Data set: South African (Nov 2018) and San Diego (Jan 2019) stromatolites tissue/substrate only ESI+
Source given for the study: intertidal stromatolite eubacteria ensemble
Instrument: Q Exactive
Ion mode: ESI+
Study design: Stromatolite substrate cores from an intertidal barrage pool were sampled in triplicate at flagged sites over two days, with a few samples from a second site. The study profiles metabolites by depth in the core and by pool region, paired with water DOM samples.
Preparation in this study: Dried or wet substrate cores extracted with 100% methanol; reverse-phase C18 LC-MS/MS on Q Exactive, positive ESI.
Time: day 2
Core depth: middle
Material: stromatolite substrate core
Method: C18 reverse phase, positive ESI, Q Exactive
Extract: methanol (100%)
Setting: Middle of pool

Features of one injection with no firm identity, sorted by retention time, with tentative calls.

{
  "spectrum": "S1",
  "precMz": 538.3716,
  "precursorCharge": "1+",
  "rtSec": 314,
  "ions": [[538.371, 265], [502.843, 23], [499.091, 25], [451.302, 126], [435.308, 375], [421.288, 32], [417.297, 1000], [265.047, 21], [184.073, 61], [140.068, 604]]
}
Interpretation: Ion formula probably C28H53NNaO7+. This scan alone may not settle the call.
Peak assignments: 140.068 C5H11NNaO2+; 417.297 C24H42NaO4+; 435.308 C24H44NaO5+; 451.302 C24H44NaO6+ (C4H9NO lost); 538.371 precursor

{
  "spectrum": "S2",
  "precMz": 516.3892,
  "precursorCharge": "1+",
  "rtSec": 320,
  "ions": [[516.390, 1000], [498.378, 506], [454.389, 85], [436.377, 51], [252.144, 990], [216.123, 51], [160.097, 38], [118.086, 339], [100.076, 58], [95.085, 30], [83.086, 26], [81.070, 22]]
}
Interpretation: Tentatively LDGCC 18:1, CCCCCCCCC=CCCCCCCCC(=O)OCC(O)COC(OCC[N+](C)(C)C)C(=O)[O-] or a related isomer (C28H53NO7, [M+H]+).
Peak assignments: 100.076 C5H10NO+; 118.086 C5H12NO2+; 216.123 C10H18NO4+; 252.144 C10H22NO6+; 436.377 C27H50NO3+ (CH4O4 lost); 454.389 C27H52NO4+ (CH2O3 lost); 498.378 C28H52NO6+ (H2O lost); 516.390 precursor
Chance of each structure for C28H53NO7 [M+H]+: LDGCC 18:1, CCCCCCCCC=CCCCCCCCC(=O)OCC(O)COC(OCC[N+](C)(C)C)C(=O)[O-] (28%); something else (72%)

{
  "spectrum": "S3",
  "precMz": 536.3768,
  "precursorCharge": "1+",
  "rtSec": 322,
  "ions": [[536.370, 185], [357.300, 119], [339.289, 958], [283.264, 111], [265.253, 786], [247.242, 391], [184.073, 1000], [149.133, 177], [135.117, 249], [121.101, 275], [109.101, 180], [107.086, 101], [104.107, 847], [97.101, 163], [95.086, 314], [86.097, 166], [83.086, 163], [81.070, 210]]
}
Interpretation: Candidate ion formulas, none certain: C31H54NO4S+, score 0.53. Top candidate: [M+H]+ of C31H53NO4S. Assuming C31H54NO4S+: fragment formulas: 357.300 C21H41O4+, 339.289 C21H39O3+, 265.253 C18H33O+, 247.242 C18H31+, 149.133 C11H17+, 135.117 C10H15+, 121.101 C9H13+, 109.101 C8H13+, 107.086 C8H11+, 104.107 C5H14NO+, 97.101 C7H13+, 95.086 C7H11+, 86.097 C5H12N+, 83.086 C6H11+, 81.070 C6H9+.

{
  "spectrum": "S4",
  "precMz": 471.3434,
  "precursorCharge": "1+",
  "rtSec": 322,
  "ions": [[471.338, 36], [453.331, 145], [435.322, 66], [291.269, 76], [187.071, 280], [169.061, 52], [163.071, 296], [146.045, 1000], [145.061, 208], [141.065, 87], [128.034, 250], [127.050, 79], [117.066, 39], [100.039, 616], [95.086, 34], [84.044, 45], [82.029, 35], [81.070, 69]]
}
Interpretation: Ion C25H47N2O6+, likely [M+H]+ of C25H46N2O6; structure open. Likely class: Carboxylic acids and derivatives.
Peak assignments: 81.070 C6H9+; 84.044 C4H6NO+; 100.039 C4H6NO2+; 127.050 C5H7N2O2+; 128.034 C5H6NO3+; 141.065 C6H9N2O2+; 145.061 C5H9N2O3+; 146.045 C5H8NO4+; 163.071 C5H11N2O4+; 169.061 C7H9N2O3+; 187.071 C7H11N2O4+; 291.269 C20H35O+; 435.322 C25H43N2O4+ (2 H2O lost); 453.331 C25H45N2O5+ (H2O lost); 471.338 precursor

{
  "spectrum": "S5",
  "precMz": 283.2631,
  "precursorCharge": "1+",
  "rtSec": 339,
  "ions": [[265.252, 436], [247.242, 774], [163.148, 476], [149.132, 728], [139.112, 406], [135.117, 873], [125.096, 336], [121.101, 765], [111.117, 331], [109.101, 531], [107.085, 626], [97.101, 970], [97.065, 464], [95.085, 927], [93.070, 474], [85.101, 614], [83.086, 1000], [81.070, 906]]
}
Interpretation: Ion C18H35O2+, likely [M+H]+ of C18H34O2; structure open. Likely class: Fatty Acyls.
Peak assignments: 81.070 C6H9+; 83.086 C6H11+; 85.101 C6H13+; 93.070 C7H9+; 95.085 C7H11+; 97.065 C6H9O+; 97.101 C7H13+; 107.085 C8H11+; 109.101 C8H13+; 111.117 C8H15+; 121.101 C9H13+; 125.096 C8H13O+; 135.117 C10H15+; 139.112 C9H15O+; 149.132 C11H17+; 247.242 C18H31+ (2 H2O lost); 265.252 C18H33O+ (H2O lost)

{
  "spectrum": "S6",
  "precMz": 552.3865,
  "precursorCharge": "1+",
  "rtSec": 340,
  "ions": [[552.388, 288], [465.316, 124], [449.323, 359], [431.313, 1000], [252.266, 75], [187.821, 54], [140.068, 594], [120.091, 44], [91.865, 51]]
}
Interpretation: Ion formula probably C29H55NNaO7+.
Peak assignments: 140.068 C5H11NNaO2+; 431.313 C25H44NaO4+; 449.323 C25H46NaO5+; 552.388 precursor

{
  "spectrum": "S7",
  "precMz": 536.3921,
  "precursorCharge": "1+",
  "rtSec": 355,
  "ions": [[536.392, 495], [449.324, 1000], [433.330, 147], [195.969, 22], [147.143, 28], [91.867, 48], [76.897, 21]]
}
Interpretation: Ion formula probably C29H55NNaO6+. This scan alone may not settle the call.
Peak assignments: 449.324 C25H46NaO5+ (C4H9NO lost); 536.392 precursor

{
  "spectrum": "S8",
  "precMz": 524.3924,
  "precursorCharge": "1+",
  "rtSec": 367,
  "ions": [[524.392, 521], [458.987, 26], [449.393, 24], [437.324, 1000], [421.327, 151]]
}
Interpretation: Ion formula probably C28H55NNaO6+.
Peak assignments: 437.324 C24H46NaO5+ (C4H9NO lost); 524.392 precursor
